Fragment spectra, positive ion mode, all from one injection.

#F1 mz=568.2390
205.0857 100 C12H13O3+
175.0752 66 C11H11O2+
235.0961 42 C13H15O4+
137.0596 35 C8H9O2+
265.1067 26 C14H17O5+
217.0856 22 C13H13O3+
371.1485 22 C21H23O6+
167.0700 20 C9H11O3+
187.0751 16 C12H11O2+
173.0595 15 C11H9O2+
What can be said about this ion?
Tentatively Isoeucommin A, COc1cc(C2OCC3C(c4cc(OC)c(O)c(OC)c4)OCC23)ccc1OC1OC(CO)C(O)C(O)C1O or a related isomer (C27H34O12, [M+NH4]+). Class: Lignan glycosides. Confidence 0.52. RT = 4.7 min.
Possible structures for C27H34O12 [M+NH4]+ (probability): Isoeucommin A, COc1cc(C2OCC3C(c4cc(OC)c(O)c(OC)c4)OCC23)ccc1OC1OC(CO)C(O)C(O)C1O, p=0.26; Eucommin A, COc1cc(C2OCC3C(c4cc(OC)c(OC5OC(CO)C(O)C(O)C5O)c(OC)c4)OCC23)ccc1O, p=0.11; something else, p=0.63

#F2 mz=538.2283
175.0752 100 C11H11O2+
137.0596 68 C8H9O2+
311.1273 40 C19H19O4+
163.0752 33 C10H11O2+
323.1274 26
161.0596 12 C10H9O2+
279.1015 12 C18H15O3+
291.1010 10 C19H15O3+
85.0289 9 C4H5O2+
193.0858 7 C11H13O3+
Annotation?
Tentatively COc1cc(C2Oc3c(OC)cc(C=CCO)cc3C2COC2OC(CO)C(O)C(O)C2O)ccc1O or a related isomer (C26H32O11, [M+NH4]+). Class: 2-arylbenzofuran flavonoids. Confidence 0.52. RT = 4.7 min.
Possible structures for C26H32O11 [M+NH4]+ (probability): Dehydrodiconiferyl alcohol 4-O-beta-D-glucopyranoside, COc1cc(C2Oc3c(OC)cc(C=CCO)cc3C2CO)ccc1OC1OC(CO)C(O)C(O)C1O, p=0.30; COc1cc(C2Oc3c(OC)cc(C=CCO)cc3C2COC2OC(CO)C(O)C(O)C2O)ccc1O, p=0.05; COc1cc(C2Oc3c(OC)cc(C=CCOC4OC(CO)C(O)C(O)C4O)cc3C2CO)ccc1O, p=0.05; something else, p=0.60

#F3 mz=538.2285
175.0753 100 C11H11O2+
137.0597 73 C8H9O2+
311.1274 42 C19H19O4+
163.0753 32 C10H11O2+
323.1275 26
279.1014 14 C18H15O3+
161.0598 9 C10H9O2+
85.0289 9 C4H5O2+
291.1015 9 C19H15O3+
325.1434 7 C20H21O4+
Identity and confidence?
Tentatively COc1cc(C2Oc3c(OC)cc(C=CCO)cc3C2COC2OC(CO)C(O)C(O)C2O)ccc1O or a related isomer (C26H32O11, [M+NH4]+). Class: 2-arylbenzofuran flavonoids. Confidence 0.52. RT = 4.8 min.
Possible structures for C26H32O11 [M+NH4]+ (probability): Dehydrodiconiferyl alcohol 4-O-beta-D-glucopyranoside, COc1cc(C2Oc3c(OC)cc(C=CCO)cc3C2CO)ccc1OC1OC(CO)C(O)C(O)C1O, p=0.30; COc1cc(C2Oc3c(OC)cc(C=CCO)cc3C2COC2OC(CO)C(O)C(O)C2O)ccc1O, p=0.05; COc1cc(C2Oc3c(OC)cc(C=CCOC4OC(CO)C(O)C(O)C4O)cc3C2CO)ccc1O, p=0.05; something else, p=0.60

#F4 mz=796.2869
127.0391 100 C6H7O3+
109.0287 49 C6H5O2+
187.0600 49 C8H11O5+
85.0290 46 C4H5O2+
205.0708 45 C8H13O6+
145.0495 43 C6H9O4+
189.0759 33 C8H13O5+
105.0186 29 C3H5O4+
169.0496 27 C8H9O4+
231.0493 24 C9H11O7+
What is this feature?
Likely formula C33H46O21 ([M+NH4]+, ion C33H50NO21+). Confidence 0.79. RT = 4.8 min

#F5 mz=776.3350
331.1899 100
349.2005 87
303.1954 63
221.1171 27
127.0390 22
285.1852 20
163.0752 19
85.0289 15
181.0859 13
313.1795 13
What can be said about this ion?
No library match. No formula scored well. By mass alone: 85.0289 C4H5O2+. RT = 4.8 min

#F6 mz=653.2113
315.0858 100 C17H15O6+
387.1433 20 C21H23O7+
233.0806 18 C13H13O4+
263.0911 8 C14H15O5+
491.1185 4 C23H23O12+
301.0706 4 C16H13O6+
137.0595 4
What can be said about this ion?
Tentative composition C30H37O16+. Confidence 0.79. RT = 4.9 min

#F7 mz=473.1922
382.1644 100 C22H24NO5+ (loss of C2H5NO3)
336.1589 77 C21H22NO3+
410.1593 52 C23H24NO6+ (loss of CH5NO2)
428.1702 44 C23H26NO7+ (loss of CH3NO)
427.1861 35 C23H27N2O6+ (loss of CH2O2)
364.1540 34 C22H22NO4+
344.1490 32 C19H22NO5+
171.1167 31 C13H15+
298.1437 24 C18H20NO3+
473.1916 22 precursor
Which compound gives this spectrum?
Likely formula C24H28N2O8 ([M+H]+, ion C24H29N2O8+). Class: Carboxylic acids and derivatives. Confidence 0.79. RT = 4.9 min

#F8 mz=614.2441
97.0288 100 C5H5O2+
261.0754 61 C14H13O5+
165.0545 36 C9H9O3+
279.0861 28 C14H15O6+
195.0650 21 C10H11O4+
297.0959 10 C14H17O7+
233.0808 6 C13H13O4+
217.0862 4 C13H13O3+
Identity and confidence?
Tentatively COc1ccc(C(=O)OCC2(O)COC(OCC3OC(OCCc4ccc(O)cc4)C(O)C(O)C3O)C2O)cc1OC or a related isomer (C28H36O14, [M+NH4]+). Class: Tannins. Confidence 0.52. RT = 4.9 min.
Possible structures for C28H36O14 [M+NH4]+ (probability): COc1ccc(C(=O)OCC2(O)COC(OCC3OC(OCCc4ccc(O)cc4)C(O)C(O)C3O)C2O)cc1OC, p=0.21; something else, p=0.79

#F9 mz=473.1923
382.1645 100 C22H24NO5+ (loss of C2H5NO3)
428.1700 87 C23H26NO7+ (loss of CH3NO)
410.1595 71 C23H24NO6+ (loss of CH5NO2)
473.1933 34 precursor
344.1494 31 C19H22NO5+
326.1391 23 C19H20NO4+
456.1654 17 C24H26NO8+ (loss of NH3)
336.1590 15 C21H22NO3+
364.1541 12 C22H22NO4+
145.1010 10 C11H13+
What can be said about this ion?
Likely formula C24H28N2O8 ([M+H]+, ion C24H29N2O8+). Class: Carboxylic acids and derivatives. Confidence 0.78. RT = 5.0 min

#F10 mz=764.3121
191.0701 100 C11H11O3+
387.1433 57 C21H23O7+
151.0389 43 C8H7O3+
263.0907 22 C14H15O5+
355.1169 18 C20H19O6+
137.0596 16 C8H9O2+
369.1335 14 C21H21O6+
181.0488 10 C9H9O4+
175.0750 9 C11H11O2+
327.1225 8 C19H19O5+
Identity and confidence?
Tentatively COc1cc(C2OC(c3cc(OC)c(OC(CO)C(O)c4ccc(OC5OC(CO)C(O)C(O)C5O)c(OC)c4)c(OC)c3)C3COCC23)ccc1O or a related isomer (C37H46O16, [M+NH4]+). Class: Lignan glycosides. Confidence 0.52. RT = 5.0 min

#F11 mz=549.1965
337.1065 100 C20H17O5+
351.1223 86 C21H19O5+
167.0701 86 C9H11O3+
369.1328 79 C21H21O6+
357.1328 60 C20H21O6+
339.1221 57 C20H19O5+
319.0961 48
191.0701 43 C11H11O3+
217.0856 39 C13H13O3+
307.0962 28 C19H15O4+
Identity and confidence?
Tentatively COc1cc(C2Oc3c(OC)cc(C=CC=O)cc3C2COC2OC(CO)C(O)C(O)C2O)cc(OC)c1O or a related isomer (C27H32O12, [M+H]+). Class: 2-arylbenzofuran flavonoids. Confidence 0.51. RT = 5.0 min.
Possible structures for C27H32O12 [M+H]+ (probability): COc1cc(C2Oc3c(OC)cc(C=CC=O)cc3C2COC2OC(CO)C(O)C(O)C2O)cc(OC)c1O, p=0.29; something else, p=0.71

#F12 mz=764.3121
191.0702 100 C11H11O3+
387.1436 59 C21H23O7+
151.0389 47 C8H7O3+
263.0916 24 C14H15O5+
355.1180 15 C20H19O6+
137.0597 14 C8H9O2+
181.0494 11 C9H9O4+
179.0703 8 C10H11O3+
369.1332 7 C21H21O6+
167.0704 7 C9H11O3+
Annotation?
Tentatively COc1cc(C2OC(c3cc(OC)c(OC(CO)C(O)c4ccc(OC5OC(CO)C(O)C(O)C5O)c(OC)c4)c(OC)c3)C3COCC23)ccc1O or a related isomer (C37H46O16, [M+NH4]+). Class: Lignan glycosides. Confidence 0.52. RT = 5.0 min

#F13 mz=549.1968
337.1067 100 C20H17O5+
167.0701 95 C9H11O3+
351.1224 90 C21H19O5+
369.1325 89 C21H21O6+
357.1331 68 C20H21O6+
339.1223 63 C20H19O5+
217.0863 47 C13H13O3+
191.0703 46 C11H11O3+
319.0976 45
307.0974 34 C19H15O4+
Identity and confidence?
Tentatively COc1cc(C2Oc3c(OC)cc(C=CC=O)cc3C2COC2OC(CO)C(O)C(O)C2O)cc(OC)c1O or a related isomer (C27H32O12, [M+H]+). Class: 2-arylbenzofuran flavonoids. Confidence 0.51. RT = 5.0 min.
Possible structures for C27H32O12 [M+H]+ (probability): COc1cc(C2Oc3c(OC)cc(C=CC=O)cc3C2COC2OC(CO)C(O)C(O)C2O)cc(OC)c1O, p=0.29; something else, p=0.71

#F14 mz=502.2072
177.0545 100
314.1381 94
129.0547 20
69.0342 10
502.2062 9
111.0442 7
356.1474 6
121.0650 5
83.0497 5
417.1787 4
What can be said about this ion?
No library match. Candidate ion formulas, none certain: C26H32NO9+ (score 0.87, explains 92%). If C26H32NO9+: fragment formulas: 314.1381 C18H20NO4+, 177.0545 C10H9O3+, 129.0547 C6H9O3+, 121.0650 C8H9O+, 111.0442 C6H7O2+, 83.0497 C5H7O+, 69.0342 C4H5O+. RT = 5.0 min

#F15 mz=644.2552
225.0756 100 C11H13O5+
97.0288 64 C5H5O2+
195.0651 44 C10H11O4+
291.0861 33 C15H15O6+
309.0967 10 C15H17O7+
327.1071 8 C15H19O8+
263.0910 7 C14H15O5+
235.0965 5 C13H15O4+
Which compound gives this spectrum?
Tentatively COc1cc(C(=O)OCC2(O)COC(OCC3OC(OCCc4ccc(O)cc4)C(O)C(O)C3O)C2O)cc(OC)c1OC or a related isomer (C29H38O15, [M+NH4]+). Class: Tannins. Confidence 0.52. RT = 5.1 min.
Possible structures for C29H38O15 [M+NH4]+ (probability): COc1cc(C(=O)OCC2(O)COC(OCC3OC(OCCc4ccc(O)cc4)C(O)C(O)C3O)C2O)cc(OC)c1OC, p=0.24; something else, p=0.76

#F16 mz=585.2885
585.2878 100 precursor
407.2409 25 C21H36NaO6+
405.2236 13 C21H34NaO6+
421.2703 6
147.0765 5
129.0663 5
201.0375 4 C6H10NaO6+
273.0851 4
312.1377 4
219.1016 4 C13H15O3+
What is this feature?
Likely formula C27H46O12 ([M+Na]+, ion C27H46NaO12+). Class: Prenol lipids. This scan alone may not settle the call. Confidence 0.92. RT = 5.1 min

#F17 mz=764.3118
191.0701 100 C11H11O3+
387.1433 54 C21H23O7+
151.0389 44 C8H7O3+
137.0596 38 C8H9O2+
163.0753 29 C10H11O2+
263.0911 25 C14H15O5+
355.1160 14
181.0496 13 C9H9O4+
299.1995 12 C20H27O2+
205.0856 12 C12H13O3+
What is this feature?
Tentatively COc1cc(C2OC(c3cc(OC)c(OC(CO)C(O)c4ccc(OC5OC(CO)C(O)C(O)C5O)c(OC)c4)c(OC)c3)C3COCC23)ccc1O or a related isomer (C37H46O16, [M+NH4]+). Class: Lignan glycosides. Confidence 0.52. RT = 5.1 min

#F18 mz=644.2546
225.0755 100 C11H13O5+
97.0288 64 C5H5O2+
195.0650 47 C10H11O4+
291.0860 43 C15H15O6+
309.0978 12 C15H17O7+
327.1077 10 C15H19O8+
263.0916 7 C14H15O5+
235.0964 4
Which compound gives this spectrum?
Tentatively COc1cc(C(=O)OCC2(O)COC(OCC3OC(OCCc4ccc(O)cc4)C(O)C(O)C3O)C2O)cc(OC)c1OC or a related isomer (C29H38O15, [M+NH4]+). Class: Tannins. Confidence 0.52. RT = 5.1 min.
Possible structures for C29H38O15 [M+NH4]+ (probability): COc1cc(C(=O)OCC2(O)COC(OCC3OC(OCCc4ccc(O)cc4)C(O)C(O)C3O)C2O)cc(OC)c1OC, p=0.24; something else, p=0.76

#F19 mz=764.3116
191.0701 100 C11H11O3+
387.1432 57 C21H23O7+
151.0389 43 C8H7O3+
137.0597 26 C8H9O2+
163.0752 24 C10H11O2+
263.0909 21 C14H15O5+
355.1178 15 C20H19O6+
181.0495 12 C9H9O4+
179.0698 7 C10H11O3+
167.0702 7 C9H11O3+
Best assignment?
Tentatively COc1cc(C2OC(c3cc(OC)c(OC(CO)C(O)c4ccc(OC5OC(CO)C(O)C(O)C5O)c(OC)c4)c(OC)c3)C3COCC23)ccc1O or a related isomer (C37H46O16, [M+NH4]+). Class: Lignan glycosides. Confidence 0.52. RT = 5.1 min

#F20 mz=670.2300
225.0755 100 C11H13O5+
177.0545 97 C10H9O3+
97.0288 60 C5H5O2+
195.0651 42 C10H11O4+
291.0861 37 C15H15O6+
339.1073 26 C16H19O8+
309.0965 13 C15H17O7+
327.1069 11 C15H19O8+
85.0289 7 C4H5O2+
263.0913 6 C14H15O5+
Annotation?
Tentative composition C30H40NO16+. Confidence 0.51. RT = 5.1 min

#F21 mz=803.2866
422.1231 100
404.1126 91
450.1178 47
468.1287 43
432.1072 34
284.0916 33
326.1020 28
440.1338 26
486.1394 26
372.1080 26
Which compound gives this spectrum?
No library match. No formula scored well. RT = 5.2 min

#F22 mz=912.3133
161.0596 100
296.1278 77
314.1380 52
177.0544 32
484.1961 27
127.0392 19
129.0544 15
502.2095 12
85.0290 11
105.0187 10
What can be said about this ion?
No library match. No formula scored well. By mass alone: 127.0392 C6H7O3+, 105.0187 C3H5O4+, 85.0290 C4H5O2+. RT = 5.2 min

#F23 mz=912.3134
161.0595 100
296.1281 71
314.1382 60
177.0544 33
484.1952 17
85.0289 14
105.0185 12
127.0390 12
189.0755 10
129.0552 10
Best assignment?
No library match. No formula scored well. By mass alone: 129.0552 C6H9O3+, 105.0185 C3H5O4+, 85.0289 C4H5O2+. RT = 5.3 min

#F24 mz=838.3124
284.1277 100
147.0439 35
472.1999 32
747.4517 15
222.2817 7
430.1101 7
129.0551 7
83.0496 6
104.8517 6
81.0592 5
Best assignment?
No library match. No formula scored well. By mass alone: 129.0551 C6H9O3+, 83.0496 C5H7O+. RT = 5.3 min

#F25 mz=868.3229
314.1381 100 C18H20NO4+
177.0545 42 C10H9O3+
502.2065 36 C26H32NO9+
129.0547 5 C6H9O3+
187.0599 5 C8H11O5+
356.1489 4
127.0389 4
205.0703 4
Annotation?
Likely formula C40H53NO20 ([M+H]+, ion C40H54NO20+). Confidence 0.86. RT = 5.3 min

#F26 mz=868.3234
314.1385 100 C18H20NO4+
177.0545 47 C10H9O3+
502.2066 38 C26H32NO9+
747.5097 5
129.0547 5 C6H9O3+
189.0752 5 C8H13O5+
187.0596 5 C8H11O5+
747.3975 5
127.0387 4 C6H7O3+
585.7444 4
What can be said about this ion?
Likely formula C40H53NO20 ([M+H]+, ion C40H54NO20+). Confidence 0.85. RT = 5.4 min

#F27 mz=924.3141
284.1278 100 C17H18NO3+
147.0439 42 C9H7O2+
472.1962 22 C25H30NO8+
127.0389 6 C6H7O3+
129.0546 5 C6H9O3+
85.0290 4 C4H5O2+
187.0599 3
109.0287 3
Annotation?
Tentative composition C42H54NO22+. Confidence 0.74. RT = 5.4 min

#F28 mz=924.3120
284.1279 100 C17H18NO3+
147.0439 40 C9H7O2+
472.1958 26 C25H30NO8+
127.0388 7 C6H7O3+
129.0549 5 C6H9O3+
187.0600 4 C8H11O5+
69.0342 4 C4H5O+
85.0290 4
109.0285 4
111.0443 3
Best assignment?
Tentative composition C42H54NO22+. Confidence 0.74. RT = 5.4 min

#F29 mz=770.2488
171.0651 100 C8H11O4+
85.0289 31 C4H5O2+
111.0442 15 C6H7O2+
83.0496 13 C5H7O+
129.0547 10 C6H9O3+
127.0392 7 C6H7O3+
231.0858 6 C10H15O6+
Best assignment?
Likely formula C34H40O19 ([M+NH4]+, ion C34H44NO19+). Confidence 0.73. RT = 5.4 min

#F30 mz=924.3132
284.1278 100 C17H18NO3+
147.0439 38 C9H7O2+
472.1963 32 C25H30NO8+
129.0547 7 C6H9O3+
127.0391 6 C6H7O3+
205.0702 5 C8H13O6+
189.0757 4
187.0601 3
85.0289 3
Identity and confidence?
Tentative composition C42H54NO22+. Confidence 0.74. RT = 5.4 min

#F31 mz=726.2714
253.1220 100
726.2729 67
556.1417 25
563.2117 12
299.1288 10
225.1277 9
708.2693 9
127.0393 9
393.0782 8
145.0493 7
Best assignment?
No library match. Candidate ion formulas, none certain: C30H49NO17P+ (score 0.14, explains 82%). By mass alone: 127.0393 C6H7O3+. RT = 5.5 min

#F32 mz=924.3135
284.1278 100 C17H18NO3+
472.1960 33 C25H30NO8+
147.0439 32 C9H7O2+
129.0543 6 C6H9O3+
205.0708 5 C8H13O6+
127.0388 5 C6H7O3+
189.0765 4 C8H13O5+
187.0603 4 C8H11O5+
121.0651 4
85.0288 3
Which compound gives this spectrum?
Tentative composition C42H54NO22+. Confidence 0.74. RT = 5.5 min

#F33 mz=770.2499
171.0649 100 C8H11O4+
85.0290 39 C4H5O2+
111.0443 21 C6H7O2+
83.0495 20 C5H7O+
129.0546 15 C6H9O3+
192.0653 7 C10H10NO3+
298.1438 7 C18H20NO3+
127.0393 6 C6H7O3+
231.0862 6 C10H15O6+
565.6824 6
Best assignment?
Likely formula C34H40O19 ([M+NH4]+, ion C34H44NO19+). Confidence 0.72. RT = 5.5 min

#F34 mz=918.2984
874.3088 100 C40H53NNaO19+ (loss of CO2)
918.2985 90 precursor
621.1635 28 C23H34NaO18+
508.1947 28
517.1525 24
389.1039 16
320.1262 15 C18H19NNaO3+
832.2999 15 C38H51NNaO18+ (loss of C3H2O3)
407.1152 15 C14H24NaO12+
451.1059 15 C15H24NaO14+
Best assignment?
Likely formula C41H53NO21 ([M+Na]+, ion C41H53NNaO21+). Confidence 0.80. RT = 5.5 min

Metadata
Source: Teucrium scorodonia
Mass spectrometer: Orbitrap Fusion
Setting: botanical garden, adult live plants
Material: flower
Project: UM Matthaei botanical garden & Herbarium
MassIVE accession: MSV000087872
